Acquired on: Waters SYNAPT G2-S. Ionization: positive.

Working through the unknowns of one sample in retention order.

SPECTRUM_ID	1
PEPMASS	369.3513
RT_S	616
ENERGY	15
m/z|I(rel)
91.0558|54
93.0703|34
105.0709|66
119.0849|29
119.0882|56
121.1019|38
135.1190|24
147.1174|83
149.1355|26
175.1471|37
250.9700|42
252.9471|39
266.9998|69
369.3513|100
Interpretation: Ion formula C27H45+; adduct and structure open. The spectrum may be mixed.

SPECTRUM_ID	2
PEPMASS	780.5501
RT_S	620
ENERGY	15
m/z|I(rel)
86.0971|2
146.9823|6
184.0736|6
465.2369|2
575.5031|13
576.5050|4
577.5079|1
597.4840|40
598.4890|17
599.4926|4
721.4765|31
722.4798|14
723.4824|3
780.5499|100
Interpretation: Losses from the precursor: C3H9N to 721.4765. A weak lead: PC 34:2, C42H80NO8P, [M+Na]+. (p = 0.60)

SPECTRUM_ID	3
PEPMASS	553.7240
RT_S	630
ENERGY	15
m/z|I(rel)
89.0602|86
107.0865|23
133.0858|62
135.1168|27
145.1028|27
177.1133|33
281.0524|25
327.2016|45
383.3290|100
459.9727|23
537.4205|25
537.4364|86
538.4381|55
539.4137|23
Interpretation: No confident formula. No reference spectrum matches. The spectrum may be mixed.

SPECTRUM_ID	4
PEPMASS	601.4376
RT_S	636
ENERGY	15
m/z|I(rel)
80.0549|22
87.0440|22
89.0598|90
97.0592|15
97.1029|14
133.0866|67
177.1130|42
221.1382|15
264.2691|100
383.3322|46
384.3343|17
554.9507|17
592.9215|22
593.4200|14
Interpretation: No confident formula. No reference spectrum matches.

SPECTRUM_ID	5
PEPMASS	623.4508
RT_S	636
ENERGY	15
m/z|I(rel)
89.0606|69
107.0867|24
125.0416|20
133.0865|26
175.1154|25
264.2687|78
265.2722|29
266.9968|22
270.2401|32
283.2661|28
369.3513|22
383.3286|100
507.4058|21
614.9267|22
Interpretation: No confident formula. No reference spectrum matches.

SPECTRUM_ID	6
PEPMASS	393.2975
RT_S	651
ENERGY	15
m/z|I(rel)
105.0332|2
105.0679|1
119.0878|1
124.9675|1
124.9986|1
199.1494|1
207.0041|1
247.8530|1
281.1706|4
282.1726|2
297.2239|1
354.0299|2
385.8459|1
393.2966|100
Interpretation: Tentative composition C22H42NaO4+. The call may need more than this one scan.

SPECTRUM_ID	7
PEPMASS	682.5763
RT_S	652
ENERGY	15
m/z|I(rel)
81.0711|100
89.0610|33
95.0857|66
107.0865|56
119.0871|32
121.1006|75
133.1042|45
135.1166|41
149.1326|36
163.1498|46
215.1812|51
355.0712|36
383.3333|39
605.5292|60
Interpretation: No confident formula. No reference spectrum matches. The spectrum may be mixed.

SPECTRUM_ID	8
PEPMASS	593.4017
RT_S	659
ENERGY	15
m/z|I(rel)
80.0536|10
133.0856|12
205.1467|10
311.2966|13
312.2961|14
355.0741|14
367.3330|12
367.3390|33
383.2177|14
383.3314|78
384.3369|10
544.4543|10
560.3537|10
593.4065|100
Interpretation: Ion formula C32H58NaO8+; adduct and structure open. This scan alone may not settle the call.

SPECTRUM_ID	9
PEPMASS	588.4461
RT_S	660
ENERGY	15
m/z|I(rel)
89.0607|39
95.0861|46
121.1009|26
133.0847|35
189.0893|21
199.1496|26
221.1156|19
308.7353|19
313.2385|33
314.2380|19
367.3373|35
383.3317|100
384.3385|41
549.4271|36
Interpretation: Tentative composition C32H62NO8+. Another ion of the same compound would help confirm this.

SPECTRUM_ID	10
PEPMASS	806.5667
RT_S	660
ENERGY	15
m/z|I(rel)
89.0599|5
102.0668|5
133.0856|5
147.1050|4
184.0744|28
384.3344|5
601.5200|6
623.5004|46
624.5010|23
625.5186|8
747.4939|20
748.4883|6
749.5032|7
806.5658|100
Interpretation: Losses from the precursor: C3H9N to 747.4939. Likely formula C46H80NO8P ([M+H]+, ion C46H81NO8P+). (p = 0.75) The spectrum may be mixed.

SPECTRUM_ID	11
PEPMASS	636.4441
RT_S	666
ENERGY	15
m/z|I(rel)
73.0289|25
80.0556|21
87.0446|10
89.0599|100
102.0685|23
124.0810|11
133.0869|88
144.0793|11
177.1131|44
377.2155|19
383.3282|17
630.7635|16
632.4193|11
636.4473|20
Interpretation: Ranked ion formulas (unconfirmed): C36H62NO8+ (score 0.47, explains 71%). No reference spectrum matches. The spectrum may be mixed.

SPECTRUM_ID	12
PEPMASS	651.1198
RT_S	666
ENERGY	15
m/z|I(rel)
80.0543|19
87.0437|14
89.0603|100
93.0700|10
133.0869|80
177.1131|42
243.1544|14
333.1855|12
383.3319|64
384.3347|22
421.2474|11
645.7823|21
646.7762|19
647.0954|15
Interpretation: No confident formula. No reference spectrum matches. The spectrum may be mixed.

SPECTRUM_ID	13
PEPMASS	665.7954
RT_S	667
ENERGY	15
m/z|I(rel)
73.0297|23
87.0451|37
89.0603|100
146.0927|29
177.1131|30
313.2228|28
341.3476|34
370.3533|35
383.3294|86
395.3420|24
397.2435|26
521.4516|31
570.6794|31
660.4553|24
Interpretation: No confident formula. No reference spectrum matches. The spectrum may be mixed.

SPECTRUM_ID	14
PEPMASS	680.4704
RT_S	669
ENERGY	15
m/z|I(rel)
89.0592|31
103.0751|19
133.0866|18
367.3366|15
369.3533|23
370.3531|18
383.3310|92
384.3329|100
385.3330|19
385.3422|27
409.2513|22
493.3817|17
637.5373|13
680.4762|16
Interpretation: No confident formula. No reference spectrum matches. The spectrum may be mixed.

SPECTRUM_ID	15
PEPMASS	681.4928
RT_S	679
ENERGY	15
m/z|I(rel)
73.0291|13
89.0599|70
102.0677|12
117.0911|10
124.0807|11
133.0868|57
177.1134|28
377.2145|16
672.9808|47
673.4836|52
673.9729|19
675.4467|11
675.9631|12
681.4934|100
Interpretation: No confident formula. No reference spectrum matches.

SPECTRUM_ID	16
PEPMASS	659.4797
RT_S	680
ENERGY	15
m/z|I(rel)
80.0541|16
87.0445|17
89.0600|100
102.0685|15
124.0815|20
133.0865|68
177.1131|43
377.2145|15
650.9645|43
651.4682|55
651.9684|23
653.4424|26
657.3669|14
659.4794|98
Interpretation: No confident formula. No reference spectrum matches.

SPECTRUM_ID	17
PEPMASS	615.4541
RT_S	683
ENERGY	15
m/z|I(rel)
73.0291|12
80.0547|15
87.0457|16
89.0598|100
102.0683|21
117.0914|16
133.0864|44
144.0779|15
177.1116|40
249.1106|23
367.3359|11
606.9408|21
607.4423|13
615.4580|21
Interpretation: No confident formula. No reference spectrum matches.

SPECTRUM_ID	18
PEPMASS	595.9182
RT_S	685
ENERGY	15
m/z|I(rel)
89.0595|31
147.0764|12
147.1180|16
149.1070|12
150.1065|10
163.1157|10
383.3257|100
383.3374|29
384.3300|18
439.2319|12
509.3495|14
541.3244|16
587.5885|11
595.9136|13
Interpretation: No confident formula. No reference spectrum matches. The spectrum may be mixed.

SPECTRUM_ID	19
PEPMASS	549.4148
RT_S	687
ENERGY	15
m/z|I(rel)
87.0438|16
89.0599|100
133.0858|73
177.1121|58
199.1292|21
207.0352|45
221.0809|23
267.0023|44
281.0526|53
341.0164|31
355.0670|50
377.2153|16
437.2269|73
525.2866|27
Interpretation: No confident formula. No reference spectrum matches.

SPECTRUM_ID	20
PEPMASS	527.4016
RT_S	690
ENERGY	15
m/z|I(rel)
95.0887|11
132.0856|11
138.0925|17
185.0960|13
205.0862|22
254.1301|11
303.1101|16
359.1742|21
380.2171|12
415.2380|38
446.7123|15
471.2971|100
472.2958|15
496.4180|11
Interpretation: No confident formula. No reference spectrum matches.

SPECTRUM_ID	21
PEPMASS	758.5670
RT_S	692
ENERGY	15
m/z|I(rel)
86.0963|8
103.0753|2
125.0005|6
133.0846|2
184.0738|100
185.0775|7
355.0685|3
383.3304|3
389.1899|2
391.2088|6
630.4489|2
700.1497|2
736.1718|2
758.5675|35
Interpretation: A weak lead: PC 34:2, C42H80NO8P, [M+H]+. (p = 0.52) The spectrum may be mixed.

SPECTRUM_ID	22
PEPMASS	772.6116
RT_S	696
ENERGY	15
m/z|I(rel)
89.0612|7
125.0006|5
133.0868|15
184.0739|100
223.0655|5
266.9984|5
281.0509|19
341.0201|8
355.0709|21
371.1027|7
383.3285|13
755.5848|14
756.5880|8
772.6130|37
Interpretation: No confident formula. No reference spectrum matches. The spectrum may be mixed.

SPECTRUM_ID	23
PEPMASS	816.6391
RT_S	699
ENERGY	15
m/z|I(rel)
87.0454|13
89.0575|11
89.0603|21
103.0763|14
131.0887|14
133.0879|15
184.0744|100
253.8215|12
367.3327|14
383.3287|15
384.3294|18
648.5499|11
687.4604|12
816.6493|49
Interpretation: No confident formula. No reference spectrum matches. The spectrum may be mixed.

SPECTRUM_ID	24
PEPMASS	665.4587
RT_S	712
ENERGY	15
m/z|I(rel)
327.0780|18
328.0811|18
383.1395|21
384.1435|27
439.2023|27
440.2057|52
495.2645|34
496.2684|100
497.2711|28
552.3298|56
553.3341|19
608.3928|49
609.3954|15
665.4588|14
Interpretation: Ion formula C42H64O4P+; adduct and structure open. The selected precursor is its M+2 isotope peak.

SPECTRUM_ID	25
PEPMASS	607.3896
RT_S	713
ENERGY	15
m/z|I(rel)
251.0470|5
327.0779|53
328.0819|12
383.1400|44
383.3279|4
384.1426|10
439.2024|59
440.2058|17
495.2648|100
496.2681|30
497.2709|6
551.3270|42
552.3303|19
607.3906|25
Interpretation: Losses from the precursor: C4H8 to 551.3270. Likely formula C38H55O4P ([M+H]+, ion C38H56O4P+). (p = 0.84).
Candidates for C38H55O4P [M+H]+, with the chance of each: CC(C)(C)c1ccc(OP(=O)(Oc2ccc(C(C)(C)C)cc2C(C)(C)C)Oc2ccc(C(C)(C)C)cc2C(C)(C)C)cc1 (in silico) 0.20; other 0.80

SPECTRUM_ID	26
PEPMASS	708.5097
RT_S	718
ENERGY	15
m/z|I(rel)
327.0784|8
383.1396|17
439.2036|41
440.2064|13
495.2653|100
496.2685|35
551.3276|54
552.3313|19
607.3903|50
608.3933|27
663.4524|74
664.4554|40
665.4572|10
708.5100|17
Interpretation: Losses from the precursor: C2H7N to 663.4524. Ranked ion formulas (unconfirmed): C37H76NO7P2+ (score 0.34, explains 100%). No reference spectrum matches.

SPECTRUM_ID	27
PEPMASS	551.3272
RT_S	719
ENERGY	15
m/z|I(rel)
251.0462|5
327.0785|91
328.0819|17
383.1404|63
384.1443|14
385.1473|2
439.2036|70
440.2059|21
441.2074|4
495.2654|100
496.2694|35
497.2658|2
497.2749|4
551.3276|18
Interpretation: Losses from the precursor: C4H8 to 495.2654. Tentatively bis(2,4-ditert-butylphenyl) phenyl phosphate, CC(C)(C)c1ccc(OP(=O)(Oc2ccccc2)Oc2ccc(C(C)(C)C)cc2C(C)(C)C)c(C(C)(C)C)c1 (C34H47O4P, [M+H]+). (p = 0.68).
Candidates for C34H47O4P [M+H]+, with the chance of each: bis(2,4-ditert-butylphenyl) phenyl phosphate, CC(C)(C)c1ccc(OP(=O)(Oc2ccccc2)Oc2ccc(C(C)(C)C)cc2C(C)(C)C)c(C(C)(C)C)c1 0.68; other 0.32

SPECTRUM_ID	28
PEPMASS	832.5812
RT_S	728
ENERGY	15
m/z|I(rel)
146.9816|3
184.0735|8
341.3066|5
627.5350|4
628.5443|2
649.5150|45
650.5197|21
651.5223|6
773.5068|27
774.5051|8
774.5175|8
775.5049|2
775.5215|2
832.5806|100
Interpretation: Tentative composition C46H84NNaO8P+. (p = 0.61)

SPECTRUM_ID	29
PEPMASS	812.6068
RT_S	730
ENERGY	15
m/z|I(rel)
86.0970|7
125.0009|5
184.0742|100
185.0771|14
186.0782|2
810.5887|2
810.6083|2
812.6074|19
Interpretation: Likely the lipid PC 38:4 (C46H84NO8P, [M+H]+). The selected precursor is its M+2 isotope peak. (p = 0.81) The spectrum may be mixed.
